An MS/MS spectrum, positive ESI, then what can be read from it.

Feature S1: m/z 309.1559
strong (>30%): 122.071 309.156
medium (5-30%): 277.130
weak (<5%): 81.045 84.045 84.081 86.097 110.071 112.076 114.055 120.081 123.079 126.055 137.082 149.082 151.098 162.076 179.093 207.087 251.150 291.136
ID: Ion C14H21N4O4+, likely [M+H]+ of C14H20N4O4; structure open. It comes off at 140 s.
Peak assignments: m/z 309.156 C14H21N4O4+ precursor; m/z 277.130 C13H17N4O3+; m/z 151.098 C7H11N4+; m/z 149.082 C7H9N4+; m/z 122.071 C6H8N3+; m/z 114.055 C5H8NO2+; m/z 81.045 C4H5N2+

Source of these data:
Species: Pseudo-nitzschia cuspidata
Mass spectrometer: Q Exactive
Run details: treatment: jasmonic acid; method: Q Exactive
Dataset: 220420 PcuspJA EnvMetabOrbi
Tags: Ocean
